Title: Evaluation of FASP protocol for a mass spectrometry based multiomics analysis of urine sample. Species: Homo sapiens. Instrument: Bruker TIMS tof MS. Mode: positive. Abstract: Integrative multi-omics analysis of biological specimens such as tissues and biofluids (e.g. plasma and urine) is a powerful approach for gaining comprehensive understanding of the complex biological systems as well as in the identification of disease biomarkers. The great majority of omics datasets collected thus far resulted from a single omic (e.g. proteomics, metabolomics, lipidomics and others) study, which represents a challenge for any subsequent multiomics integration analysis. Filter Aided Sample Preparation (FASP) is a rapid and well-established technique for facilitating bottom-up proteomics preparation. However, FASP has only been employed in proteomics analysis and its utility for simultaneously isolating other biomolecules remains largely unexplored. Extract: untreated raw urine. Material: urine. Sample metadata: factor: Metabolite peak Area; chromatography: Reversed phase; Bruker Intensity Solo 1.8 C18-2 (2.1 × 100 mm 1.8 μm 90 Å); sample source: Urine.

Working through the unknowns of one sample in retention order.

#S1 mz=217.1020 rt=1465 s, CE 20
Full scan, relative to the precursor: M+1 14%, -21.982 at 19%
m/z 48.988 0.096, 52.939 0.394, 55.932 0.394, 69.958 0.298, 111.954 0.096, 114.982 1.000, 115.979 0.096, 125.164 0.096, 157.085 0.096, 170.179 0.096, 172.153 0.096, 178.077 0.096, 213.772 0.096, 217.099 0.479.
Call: Reads as inorganic or metal-containing ion. This scan alone may not settle the call. Confidence 0.78.

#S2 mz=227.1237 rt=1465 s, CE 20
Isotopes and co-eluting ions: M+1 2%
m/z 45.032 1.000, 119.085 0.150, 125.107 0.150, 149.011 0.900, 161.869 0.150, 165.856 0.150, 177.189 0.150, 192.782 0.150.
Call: Best ion formula, uncertain: C12H19O4+. This scan alone may not settle the call. Much of the strong signal is not assigned to this ion.

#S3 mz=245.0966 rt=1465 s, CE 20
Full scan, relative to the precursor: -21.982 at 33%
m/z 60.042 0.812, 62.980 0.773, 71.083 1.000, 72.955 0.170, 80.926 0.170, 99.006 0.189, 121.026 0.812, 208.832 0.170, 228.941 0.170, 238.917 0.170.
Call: Fragments with one fitting formula: 71.083 C5H11+, 60.042 C2H6NO+.

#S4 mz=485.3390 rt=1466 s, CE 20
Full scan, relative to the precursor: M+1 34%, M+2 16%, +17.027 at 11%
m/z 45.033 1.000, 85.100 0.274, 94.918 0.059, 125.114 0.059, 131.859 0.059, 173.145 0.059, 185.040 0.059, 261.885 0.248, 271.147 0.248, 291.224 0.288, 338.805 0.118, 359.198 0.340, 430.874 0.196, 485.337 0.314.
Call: Formula candidates: C26H49N2O4S+ (score 0.10, explains 53%). Fragments with one fitting formula: 85.100 C6H13+, 45.033 C2H5O+.

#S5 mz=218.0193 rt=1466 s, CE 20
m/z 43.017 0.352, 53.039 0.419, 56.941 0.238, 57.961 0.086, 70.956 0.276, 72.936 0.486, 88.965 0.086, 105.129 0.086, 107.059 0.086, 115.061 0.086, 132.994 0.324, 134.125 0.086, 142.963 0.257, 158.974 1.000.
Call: Reads as inorganic or metal-containing ion. This scan alone may not settle the call. Confidence 0.78.

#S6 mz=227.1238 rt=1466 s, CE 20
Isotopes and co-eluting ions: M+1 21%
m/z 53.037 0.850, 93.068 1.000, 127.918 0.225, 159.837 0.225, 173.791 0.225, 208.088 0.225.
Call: Best ion formula, uncertain: C12H19O4+. This scan alone may not settle the call. Confidence 0.88.
Peak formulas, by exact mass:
m/z 53.037 C4H5+
m/z 93.068 C7H9+

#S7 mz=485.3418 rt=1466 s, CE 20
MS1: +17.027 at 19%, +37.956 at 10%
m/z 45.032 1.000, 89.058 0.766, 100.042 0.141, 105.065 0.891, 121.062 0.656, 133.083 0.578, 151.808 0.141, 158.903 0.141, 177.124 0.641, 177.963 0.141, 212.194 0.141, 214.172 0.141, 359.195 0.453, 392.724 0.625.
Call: Fragments with one fitting formula: 89.058 C4H9O2+, 45.032 C2H5O+. Possible markers: 89.058 (polyethylene glycol unit).

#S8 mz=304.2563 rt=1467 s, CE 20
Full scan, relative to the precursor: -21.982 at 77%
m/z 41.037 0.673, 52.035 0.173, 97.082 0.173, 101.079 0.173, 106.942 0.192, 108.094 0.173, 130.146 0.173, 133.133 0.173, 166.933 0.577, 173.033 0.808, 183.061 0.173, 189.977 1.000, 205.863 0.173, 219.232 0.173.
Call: Best ion formula, uncertain: C18H35NNaO+. This ion alone may not settle the call. Much of the strong signal is not assigned to this ion.

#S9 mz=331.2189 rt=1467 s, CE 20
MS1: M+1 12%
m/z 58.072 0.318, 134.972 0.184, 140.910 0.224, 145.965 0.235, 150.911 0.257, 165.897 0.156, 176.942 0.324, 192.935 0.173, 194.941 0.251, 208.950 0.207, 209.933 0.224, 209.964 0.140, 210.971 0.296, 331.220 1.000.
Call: No annotation.

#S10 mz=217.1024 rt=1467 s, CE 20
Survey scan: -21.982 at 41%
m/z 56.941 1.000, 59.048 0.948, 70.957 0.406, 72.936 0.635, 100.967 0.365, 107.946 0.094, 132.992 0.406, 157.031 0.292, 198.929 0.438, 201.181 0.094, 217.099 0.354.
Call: Reads as inorganic or metal-containing ion. This scan alone may not settle the call. Confidence 0.78.

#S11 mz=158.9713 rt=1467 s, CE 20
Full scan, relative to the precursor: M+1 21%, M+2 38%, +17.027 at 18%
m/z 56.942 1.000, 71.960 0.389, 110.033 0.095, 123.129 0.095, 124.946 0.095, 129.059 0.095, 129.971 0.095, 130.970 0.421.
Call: Reads as inorganic or metal-containing ion. Confidence 0.65.

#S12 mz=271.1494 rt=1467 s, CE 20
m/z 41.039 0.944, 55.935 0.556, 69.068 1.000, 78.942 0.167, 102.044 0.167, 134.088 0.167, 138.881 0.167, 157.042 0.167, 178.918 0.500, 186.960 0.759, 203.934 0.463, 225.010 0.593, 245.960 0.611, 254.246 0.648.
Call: Fragments with one fitting formula: 69.068 C5H9+, 41.039 C3H5+. The spectrum may be mixed.

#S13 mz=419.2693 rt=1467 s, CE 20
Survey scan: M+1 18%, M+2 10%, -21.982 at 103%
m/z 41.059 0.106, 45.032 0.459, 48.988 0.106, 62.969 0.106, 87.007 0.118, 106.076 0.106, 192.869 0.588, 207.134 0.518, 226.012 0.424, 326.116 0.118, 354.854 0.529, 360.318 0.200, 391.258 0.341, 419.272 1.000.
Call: Fragments with one fitting formula: 87.007 C3H3O3+, 45.032 C2H5O+.

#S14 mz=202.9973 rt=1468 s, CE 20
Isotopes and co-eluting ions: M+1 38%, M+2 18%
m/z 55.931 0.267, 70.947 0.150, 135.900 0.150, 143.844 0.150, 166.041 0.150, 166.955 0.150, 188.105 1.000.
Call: Reads as inorganic or metal-containing ion. This scan alone may not settle the call. Confidence 0.78.

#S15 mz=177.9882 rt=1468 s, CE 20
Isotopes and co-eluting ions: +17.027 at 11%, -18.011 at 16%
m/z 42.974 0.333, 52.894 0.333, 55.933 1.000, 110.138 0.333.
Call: Reads as inorganic or metal-containing ion. Confidence 0.65.
